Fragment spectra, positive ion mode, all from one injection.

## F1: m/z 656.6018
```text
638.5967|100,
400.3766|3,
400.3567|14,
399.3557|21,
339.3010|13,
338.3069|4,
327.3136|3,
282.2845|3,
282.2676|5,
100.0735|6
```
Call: C39H79N2O5+; most likely C39H78N2O5 as [M+H]+. No structure assigned. The selected precursor is its M+1 isotope peak. It comes off at 2266 s.

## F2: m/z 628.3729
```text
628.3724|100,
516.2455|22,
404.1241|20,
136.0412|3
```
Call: Ion formula probably C38H50N3O5+. A better scan would help confirm this. It comes off at 2251 s.

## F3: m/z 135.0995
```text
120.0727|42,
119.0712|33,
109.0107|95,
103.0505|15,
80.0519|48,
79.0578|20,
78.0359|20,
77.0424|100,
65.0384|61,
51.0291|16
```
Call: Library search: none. Formula: undetermined. It comes off at 2291 s.

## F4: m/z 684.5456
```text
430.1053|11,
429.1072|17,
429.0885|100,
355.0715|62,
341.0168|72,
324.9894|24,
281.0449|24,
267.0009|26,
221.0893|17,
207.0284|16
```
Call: Reads as siloxane background ion. A better scan would help confirm this. It comes off at 2282 s.

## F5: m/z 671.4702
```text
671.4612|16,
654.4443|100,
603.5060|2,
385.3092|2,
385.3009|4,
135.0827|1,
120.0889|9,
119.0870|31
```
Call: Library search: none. Formula: undetermined. Neutral losses: NH3 to 654.4443. Low-mass fragments fit 119.0870 C9H11+. It comes off at 2292 s.

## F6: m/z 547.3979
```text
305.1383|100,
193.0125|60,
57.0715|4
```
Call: C33H55O6+; most likely C33H54O6 as [M+H]+. No structure assigned. Class: Benzene and substituted derivatives. It comes off at 2257 s.
Annotated peaks: 305.1383 = C17H21O5+ | 193.0125 = C9H5O5+
Chance of each structure for C33H54O6 [M+H]+: Tris(2-ethylhexyl)trimellitate, CCCCC(CC)COC(=O)c1ccc(C(=O)OCC(CC)CCCC)c(C(=O)OCC(CC)CCCC)c1: 0.30 | trioctyl benzene-1,2,4-tricarboxylate, CCCCCCCCOC(=O)c1ccc(C(=O)OCCCCCCCC)c(C(=O)OCCCCCCCC)c1: 0.21 | tris(6-methylheptyl) benzene-1,2,4-tricarboxylate, CC(C)CCCCCOC(=O)c1ccc(C(=O)OCCCCCC(C)C)c(C(=O)OCCCCCC(C)C)c1: 0.05 | CCCCCC(C)COC(=O)c1ccc(C(=O)OCCC(C)CCCC)c(C(=O)OCCCCC(C)CC)c1: 0.03 | other: 0.41

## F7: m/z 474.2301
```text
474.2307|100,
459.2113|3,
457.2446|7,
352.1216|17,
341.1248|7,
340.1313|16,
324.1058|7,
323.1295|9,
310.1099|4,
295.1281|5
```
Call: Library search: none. Candidate ion formulas, none certain: C26H36NO5S+ (score 0.16, explains 83%). It comes off at 2259 s.

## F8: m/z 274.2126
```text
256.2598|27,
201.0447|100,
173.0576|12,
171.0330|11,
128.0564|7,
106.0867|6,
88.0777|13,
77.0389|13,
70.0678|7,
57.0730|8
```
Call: Ion formula probably C13H28N3O3+. The call may need more than this one scan. It comes off at 2280 s.

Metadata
Source given for the study: vinegar
MS platform: Agilent 5977B,  TripleTOF5600
Material: commercial vinegar
Study: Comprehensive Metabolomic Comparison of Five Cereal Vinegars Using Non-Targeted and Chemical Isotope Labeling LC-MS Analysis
Keywords: GC-MS, LC-MS
Accession: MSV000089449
